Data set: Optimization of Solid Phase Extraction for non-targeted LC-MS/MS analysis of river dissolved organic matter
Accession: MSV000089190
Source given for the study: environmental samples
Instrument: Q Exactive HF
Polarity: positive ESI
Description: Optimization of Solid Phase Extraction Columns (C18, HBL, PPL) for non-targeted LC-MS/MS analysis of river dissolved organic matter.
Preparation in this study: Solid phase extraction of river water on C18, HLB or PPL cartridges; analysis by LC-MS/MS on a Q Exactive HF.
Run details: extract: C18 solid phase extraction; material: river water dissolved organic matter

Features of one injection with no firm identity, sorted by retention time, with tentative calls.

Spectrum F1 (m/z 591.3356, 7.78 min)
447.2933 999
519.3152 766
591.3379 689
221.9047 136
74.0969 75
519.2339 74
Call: Ion C27H52NaO12+, likely [M+Na]+ of C27H52O12; structure open. Another ion of the same compound would help confirm this. (p = 0.89).
Annotated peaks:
- 591.3379 C27H52NaO12+ (precursor)
- 447.2933 C21H44NaO8+

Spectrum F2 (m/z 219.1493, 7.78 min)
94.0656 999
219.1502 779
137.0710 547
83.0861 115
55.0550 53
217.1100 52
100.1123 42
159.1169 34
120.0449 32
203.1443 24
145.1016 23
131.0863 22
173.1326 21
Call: Likely 1-cyclohexyl-3-phenylurea, O=C(Nc1ccccc1)NC1CCCCC1 (C13H18N2O, [M+H]+). Class: Benzene and substituted derivatives. (p = 0.75).
Candidates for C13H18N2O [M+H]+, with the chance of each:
- 1-cyclohexyl-3-phenylurea, O=C(Nc1ccccc1)NC1CCCCC1: 75%
- other: 25%
Annotated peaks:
- 219.1502 C13H19N2O+ (precursor)
- 137.0710 C7H9N2O+ (C6H10 lost)
- 100.1123 C6H14N+
- 94.0656 C6H8N+
- 83.0861 C6H11+
- 55.0550 C4H7+

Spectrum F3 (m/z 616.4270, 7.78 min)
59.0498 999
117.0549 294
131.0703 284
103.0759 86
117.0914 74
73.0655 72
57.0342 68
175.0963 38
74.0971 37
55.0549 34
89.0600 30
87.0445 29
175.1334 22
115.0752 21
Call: Ion C29H62NO12+, likely [M+NH4]+ of C29H58O12; structure open. (p = 0.81).
Candidates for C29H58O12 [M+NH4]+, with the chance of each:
- CC(O)COC(C)COC(C)COC(C)COC(C)COC(C)COC(C)COC(C)COC(C)COCC(=O)O (in silico): 14%
- CC(CO)OCC(C)OCC(C)OCC(C)OCC(C)OCC(C)OCC(C)OCC(C)OCC(C)OCC(=O)O (in silico): 4%
- other: 82%
Annotated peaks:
- 131.0703 C6H11O3+
- 117.0914 C6H13O2+
- 117.0549 C5H9O3+
- 103.0759 C5H11O2+
- 73.0655 C4H9O+
- 59.0498 C3H7O+
- 57.0342 C3H5O+

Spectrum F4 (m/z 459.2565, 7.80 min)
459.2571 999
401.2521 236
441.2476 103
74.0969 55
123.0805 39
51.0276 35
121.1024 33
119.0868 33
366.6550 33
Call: Tentative composition C21H40NaO9+. Another ion of the same compound would help confirm this.

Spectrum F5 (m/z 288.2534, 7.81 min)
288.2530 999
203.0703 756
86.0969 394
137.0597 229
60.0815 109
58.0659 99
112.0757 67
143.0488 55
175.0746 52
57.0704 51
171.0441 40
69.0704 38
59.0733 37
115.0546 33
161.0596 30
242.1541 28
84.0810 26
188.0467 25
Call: Tentative composition C16H34NO3+.

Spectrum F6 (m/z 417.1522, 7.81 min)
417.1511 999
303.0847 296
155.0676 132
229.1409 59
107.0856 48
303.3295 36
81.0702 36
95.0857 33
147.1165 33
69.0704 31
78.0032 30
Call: Ion C20H26NaO8+, likely [M+Na]+ of C20H26O8; structure open. (p = 0.71).
Candidates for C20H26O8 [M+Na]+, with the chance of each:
- 6-[2-(5-carboxypentoxycarbonyl)benzoyl]oxyhexanoic acid, O=C(O)CCCCCOC(=O)c1ccccc1C(=O)OCCCCCC(=O)O: 35%
- bis(2-hydroxyhexanoyl) benzene-1,2-dicarboxylate, CCCCC(O)C(=O)OC(=O)c1ccccc1C(=O)OC(=O)C(O)CCCC: 12%
- CC(C)(C)C(OC(=O)c1ccccc1C(=O)OC(C(=O)O)C(C)(C)C)C(=O)O: 3%
- other: 50%
Annotated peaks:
- 417.1511 C20H26NaO8+ (precursor)
- 303.0847 C14H16NaO6+
- 155.0676 C6H12NaO3+
- 147.1165 C11H15+
- 107.0856 C8H11+
- 95.0857 C7H11+
- 81.0702 C6H9+
- 69.0704 C5H9+

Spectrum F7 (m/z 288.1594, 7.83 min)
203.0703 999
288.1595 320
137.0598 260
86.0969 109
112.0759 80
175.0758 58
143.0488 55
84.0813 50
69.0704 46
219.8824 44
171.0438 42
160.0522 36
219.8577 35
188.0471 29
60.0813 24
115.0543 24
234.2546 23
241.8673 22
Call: Tentatively Feruperin, COc1cc(C=CC=CC(=O)N2CCCCC2)ccc1O (C17H21NO3, [M+H]+). Class: Phenols. (p = 0.61).
Candidates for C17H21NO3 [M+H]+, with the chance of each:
- Feruperin, COc1cc(C=CC=CC(=O)N2CCCCC2)ccc1O: 61%
- COc1ccc(C=CC=CC(=O)N2CCCCC2)cc1O (in silico): 3%
- other: 36%
Annotated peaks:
- 288.1595 C17H22NO3+ (precursor)
- 203.0703 C12H11O3+ (C5H11N lost)
- 175.0758 C11H11O2+
- 171.0438 C11H7O2+
- 143.0488 C10H7O+
- 137.0598 C8H9O2+
- 112.0759 C6H10NO+
- 86.0969 C5H12N+
- 84.0813 C5H10N+
- 69.0704 C5H9+

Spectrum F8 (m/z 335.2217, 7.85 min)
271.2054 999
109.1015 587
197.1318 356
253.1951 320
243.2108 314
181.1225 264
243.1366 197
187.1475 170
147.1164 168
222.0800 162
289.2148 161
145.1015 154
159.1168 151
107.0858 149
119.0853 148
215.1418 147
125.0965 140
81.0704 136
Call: Ion C20H31O4+, likely [M+H]+ of C20H30O4; structure open. (p = 0.80).
Candidates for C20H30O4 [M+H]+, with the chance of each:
- C=CC1(C)CC(O)C2(CCC3C(C)(C(=O)O)CCCC3(C)C2=O)C1: 7%
- CC(C)C1(O)C=C2C(=O)CC3C(C)(C(=O)O)CCCC3(C)C2CC1: 3%
- other: 90%
Annotated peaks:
- 271.2054 C19H27O+ (CH2O2 + H2O lost)
- 253.1951 C19H25+ (CH6O4 lost)
- 243.2108 C18H27+ (C2H4O4 lost)
- 187.1475 C14H19+
- 181.1225 C11H17O2+
- 159.1168 C12H15+
- 147.1164 C11H15+
- 145.1015 C11H13+
- 125.0965 C8H13O+
- 119.0853 C9H11+
- 109.1015 C8H13+
- 107.0858 C8H11+
- 81.0704 C6H9+

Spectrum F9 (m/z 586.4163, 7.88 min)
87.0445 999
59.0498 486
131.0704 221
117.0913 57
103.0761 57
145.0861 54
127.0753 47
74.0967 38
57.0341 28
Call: Tentative composition C28H60NO11+. (p = 0.77).
Annotated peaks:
- 145.0861 C7H13O3+
- 131.0704 C6H11O3+
- 127.0753 C7H11O2+
- 117.0913 C6H13O2+
- 103.0761 C5H11O2+
- 87.0445 C4H7O2+
- 59.0498 C3H7O+

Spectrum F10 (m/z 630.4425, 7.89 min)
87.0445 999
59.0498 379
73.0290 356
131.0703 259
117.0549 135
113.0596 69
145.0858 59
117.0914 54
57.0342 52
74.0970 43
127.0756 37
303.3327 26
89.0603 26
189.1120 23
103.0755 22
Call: Ion C30H64NO12+, likely [M+NH4]+ of C30H60O12; structure open. (p = 0.73).
Candidates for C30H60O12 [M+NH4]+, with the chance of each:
- CC(O)COC(C)COC(C)COC(C)COC(C)COC(C)COC(C)COC(C)COC(C)COCCC(=O)O: 6%
- CCCCCCCCOCCOCCOCCOCCOCCOCCOCCOCCOCCOCCC(=O)OC: 5%
- other: 89%
Annotated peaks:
- 145.0858 C7H13O3+
- 131.0703 C6H11O3+
- 117.0914 C6H13O2+
- 117.0549 C5H9O3+
- 113.0596 C6H9O2+
- 87.0445 C4H7O2+
- 73.0290 C3H5O2+
- 59.0498 C3H7O+
- 57.0342 C3H5O+

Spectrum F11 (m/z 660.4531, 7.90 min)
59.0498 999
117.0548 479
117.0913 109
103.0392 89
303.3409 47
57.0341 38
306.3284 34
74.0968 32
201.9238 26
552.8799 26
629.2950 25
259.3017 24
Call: Ion C31H66NO13+, likely [M+NH4]+ of C31H62O13; structure open. (p = 0.83).
Candidates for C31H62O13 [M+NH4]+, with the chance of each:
- CCCCCCCCOCCOCCOCCOCCOCCOCCOCCOCCOCCOCCOCC(=O)OC: 19%
- other: 81%
Annotated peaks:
- 117.0913 C6H13O2+
- 117.0548 C5H9O3+
- 103.0392 C4H7O3+
- 59.0498 C3H7O+

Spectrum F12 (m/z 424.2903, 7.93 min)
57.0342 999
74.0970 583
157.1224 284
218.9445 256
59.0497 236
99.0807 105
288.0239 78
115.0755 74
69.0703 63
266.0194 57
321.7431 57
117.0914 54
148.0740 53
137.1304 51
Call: Tentative composition C20H42NO8+. (p = 0.58).
Annotated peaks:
- 157.1224 C9H17O2+
- 117.0914 C6H13O2+
- 115.0755 C6H11O2+
- 99.0807 C6H11O+
- 69.0703 C5H9+
- 59.0497 C3H7O+
- 57.0342 C3H5O+

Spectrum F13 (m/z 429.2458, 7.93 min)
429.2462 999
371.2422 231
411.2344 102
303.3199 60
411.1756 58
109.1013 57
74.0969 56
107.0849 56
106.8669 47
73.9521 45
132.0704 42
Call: Low-mass fragments fit 109.1013 C8H13+, 74.0969 C4H12N+.

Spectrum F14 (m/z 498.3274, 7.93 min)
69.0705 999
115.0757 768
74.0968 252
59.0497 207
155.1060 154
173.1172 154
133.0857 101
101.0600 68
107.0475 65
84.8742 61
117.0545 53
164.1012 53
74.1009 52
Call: Tentative composition C23H48NO10+. (p = 0.64).
Annotated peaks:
- 173.1172 C9H17O3+
- 155.1060 C9H15O2+
- 133.0857 C6H13O3+
- 117.0545 C5H9O3+
- 115.0757 C6H11O2+
- 101.0600 C5H9O2+
- 69.0705 C5H9+
- 59.0497 C3H7O+

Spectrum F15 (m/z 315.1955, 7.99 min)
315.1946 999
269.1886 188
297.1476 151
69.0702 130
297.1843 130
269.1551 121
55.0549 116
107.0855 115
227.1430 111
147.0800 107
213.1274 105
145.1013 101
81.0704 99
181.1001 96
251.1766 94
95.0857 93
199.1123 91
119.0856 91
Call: The ion is C20H27O3+. (p = 0.96).
Candidates, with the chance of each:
- sphaeropsidin C, C=CC1(C)C=C2C(=O)CC3C(C)(C)CCCC3(C(=O)O)C2(O)CC1 as [M+H-H2O]+: 7%
- 12-Oxograndiflorenic acid, C=C1CC23CCC4C(C)(C(=O)O)CCCC4(C)C2=CC(=O)C1C3 as [M+H]+: 5%
- C=CC1(C)CCC2=C(C(=O)CC3C(C)(C(=O)O)CCCC23C)C1O as [M+H-H2O]+: 3%
- other: 85%
Annotated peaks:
- 315.1946 C20H27O3+ (precursor)
- 297.1843 C20H25O2+ (H2O lost)
- 227.1430 C16H19O+ (C4H8O2 lost)
- 213.1274 C15H17O+
- 199.1123 C14H15O+
- 147.0800 C10H11O+
- 145.1013 C11H13+
- 119.0856 C9H11+
- 107.0855 C8H11+
- 95.0857 C7H11+
- 81.0704 C6H9+
- 69.0702 C5H9+
- 55.0549 C4H7+

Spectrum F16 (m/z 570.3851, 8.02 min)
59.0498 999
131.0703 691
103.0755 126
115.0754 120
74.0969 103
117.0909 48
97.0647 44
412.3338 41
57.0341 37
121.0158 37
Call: Tentative composition C27H56NO11+. (p = 0.76).
Annotated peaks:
- 131.0703 C6H11O3+
- 117.0909 C6H13O2+
- 115.0754 C6H11O2+
- 103.0755 C5H11O2+
- 97.0647 C6H9O+
- 59.0498 C3H7O+

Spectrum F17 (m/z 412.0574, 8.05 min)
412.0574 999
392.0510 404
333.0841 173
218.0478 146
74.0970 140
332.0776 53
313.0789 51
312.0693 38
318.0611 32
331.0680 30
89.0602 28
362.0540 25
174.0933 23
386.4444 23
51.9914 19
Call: Likely Carboxylic acid celecoxib, NS(=O)(=O)c1ccc(-n2nc(C(F)(F)F)cc2-c2ccc(C(=O)O)cc2)cc1 (C17H12F3N3O4S, [M+H]+). Class: Azoles. (p = 0.80).
Candidates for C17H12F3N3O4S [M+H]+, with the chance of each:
- Carboxylic acid celecoxib, NS(=O)(=O)c1ccc(-n2nc(C(F)(F)F)cc2-c2ccc(C(=O)O)cc2)cc1: 80%
- other: 20%
Annotated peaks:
- 412.0574 C17H13F3N3O4S+ (precursor)
- 392.0510 C17H12F2N3O4S+ (HF lost)
- 333.0841 C17H12F3N2O2+ (piece *c1ccc(-n2nc(C(F)(F)F)cc2-c2ccc(C(=O)O)cc2)cc1)
- 332.0776 C17H11F3N2O2+•

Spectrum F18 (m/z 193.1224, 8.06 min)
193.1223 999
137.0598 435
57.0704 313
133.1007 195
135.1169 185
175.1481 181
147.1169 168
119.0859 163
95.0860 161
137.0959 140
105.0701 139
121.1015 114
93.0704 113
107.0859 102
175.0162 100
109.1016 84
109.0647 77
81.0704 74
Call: Ion C12H17O2+, likely [M+H]+ of C12H16O2; structure open. (p = 0.85).
Candidates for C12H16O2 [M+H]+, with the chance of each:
- ibufenac, CC(C)Cc1ccc(CC(=O)O)cc1: 14%
- 6-tert-butyl-2,3-dihydro-1,4-benzodioxine, CC(C)(C)c1ccc2c(c1)OCCO2: 4%
- other: 82%
Annotated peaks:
- 193.1223 C12H17O2+ (precursor)
- 147.1169 C11H15+ (CH2O2 lost)
- 137.0959 C9H13O+ (C3H4O lost)
- 137.0598 C8H9O2+ (C4H8 lost)
- 135.1169 C10H15+ (C2H2O2 lost)
- 133.1007 C10H13+ (C2H4O2 lost)
- 121.1015 C9H13+ (C3H4O2 lost)
- 119.0859 C9H11+ (C3H6O2 lost)
- 109.1016 C8H13+ (C4H4O2 lost)
- 109.0647 C7H9O+ (C5H8O lost)
- 107.0859 C8H11+ (C4H6O2 lost)
- 105.0701 C8H9+ (C4H8O2 lost)
- 95.0860 C7H11+ (C5H6O2 lost)
- 93.0704 C7H9+
- 81.0704 C6H9+
- 57.0704 C4H9+

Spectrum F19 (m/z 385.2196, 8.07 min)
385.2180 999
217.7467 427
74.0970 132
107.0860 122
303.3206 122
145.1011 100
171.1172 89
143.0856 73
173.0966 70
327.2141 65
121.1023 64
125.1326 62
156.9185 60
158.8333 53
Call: Low-mass fragments fit 171.1172 C13H15+, 145.1011 C11H13+, 143.0856 C11H11+, 125.1326 C9H17+, 107.0860 C8H11+.

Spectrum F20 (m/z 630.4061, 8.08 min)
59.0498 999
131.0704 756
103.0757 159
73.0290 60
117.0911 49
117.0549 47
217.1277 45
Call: Ion C29H60NO13+, likely [M+NH4]+ of C29H56O13; structure open. (p = 0.86).
Annotated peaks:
- 131.0704 C6H11O3+
- 117.0911 C6H13O2+
- 117.0549 C5H9O3+
- 103.0757 C5H11O2+
- 73.0290 C3H5O2+
- 59.0498 C3H7O+

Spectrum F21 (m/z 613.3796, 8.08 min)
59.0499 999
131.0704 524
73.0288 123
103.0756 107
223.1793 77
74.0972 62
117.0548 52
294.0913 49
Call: Tentative composition C29H57O13+. (p = 0.77).
Annotated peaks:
- 131.0704 C6H11O3+
- 117.0548 C5H9O3+
- 103.0756 C5H11O2+
- 73.0288 C3H5O2+
- 59.0499 C3H7O+

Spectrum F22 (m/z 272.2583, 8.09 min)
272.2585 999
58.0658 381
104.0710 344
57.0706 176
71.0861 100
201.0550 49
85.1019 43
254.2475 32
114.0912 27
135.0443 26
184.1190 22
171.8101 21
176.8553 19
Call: Likely 2-(Dodecyldimethylammonio)acetate, CCCCCCCCCCCC[N+](C)(C)CC(=O)[O-] or a close isomer (C16H33NO2, [M+H]+). Class: Carboxylic acids and derivatives. (p = 0.82).
Candidates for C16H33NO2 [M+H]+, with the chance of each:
- 2-(Dodecyldimethylammonio)acetate, CCCCCCCCCCCC[N+](C)(C)CC(=O)[O-]: 82%
- other: 18%
Annotated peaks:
- 272.2585 C16H34NO2+ (precursor)
- 254.2475 C16H32NO+ (H2O lost)
- 114.0912 C6H12NO+
- 104.0710 C4H10NO2+
- 85.1019 C6H13+
- 71.0861 C5H11+
- 58.0658 C3H8N+
- 57.0706 C4H9+

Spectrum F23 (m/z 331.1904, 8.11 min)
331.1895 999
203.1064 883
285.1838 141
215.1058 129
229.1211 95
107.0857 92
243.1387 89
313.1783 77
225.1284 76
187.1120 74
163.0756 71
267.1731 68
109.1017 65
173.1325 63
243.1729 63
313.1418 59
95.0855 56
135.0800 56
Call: Ion C20H27O4+, likely [M+H]+ of C20H26O4; structure open. (p = 0.84).
Candidates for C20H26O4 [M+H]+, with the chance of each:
- CC(C)c1cc2c(cc1O)C(=O)CC1C(C)(C(=O)O)CCCC21C: 8%
- CC(C)C1=CC(=O)C2=C(CCC3C(C)(C(=O)O)CCCC23C)C1=O: 8%
- other: 84%
Annotated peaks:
- 331.1895 C20H27O4+ (precursor)
- 243.1387 C16H19O2+ (C4H8O2 lost)
- 225.1284 C16H17O+
- 203.1064 C13H15O2+
- 187.1120 C13H15O+
- 173.1325 C13H17+
- 163.0756 C10H11O2+
- 135.0800 C9H11O+
- 109.1017 C8H13+
- 107.0857 C8H11+
- 95.0855 C7H11+

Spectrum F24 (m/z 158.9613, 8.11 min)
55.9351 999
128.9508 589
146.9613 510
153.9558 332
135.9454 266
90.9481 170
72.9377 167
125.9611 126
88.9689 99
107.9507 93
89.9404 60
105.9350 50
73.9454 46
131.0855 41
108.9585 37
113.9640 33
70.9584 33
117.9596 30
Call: Reads as inorganic or metal-containing ion. (p = 0.80)

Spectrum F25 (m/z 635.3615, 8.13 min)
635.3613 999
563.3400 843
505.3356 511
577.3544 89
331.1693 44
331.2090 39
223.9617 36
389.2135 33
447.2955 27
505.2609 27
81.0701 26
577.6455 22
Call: Tentative composition C29H56NaO13+. (p = 0.78).
Candidates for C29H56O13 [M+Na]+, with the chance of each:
- CCCCCCCC(=O)OCCOCCOCCOCCOCCOCCOCCOCCOCCOCCC(=O)O: 40%
- CCCCC(CC)C(=O)OCCOCCOCCOCCOCCOCCOCCOCCOCCOCCC(=O)O: 10%
- CCCCCCCCC(=O)OCCOCCOCCOCCOCCOCCOCCOCCOCCOCC(=O)O: 7%
- C=CC(=O)OCCOCCOCCOCCOCCOCCOCCOCCOCCOCCOCCOCCCC: 3%
- other: 40%
Annotated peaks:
- 635.3613 C29H56NaO13+ (precursor)
- 563.3400 C26H52NaO11+ (C3H4O2 lost)
- 505.3356 C24H50NaO9+
- 331.2090 C15H32NaO6+
- 331.1693 C23H23O2+
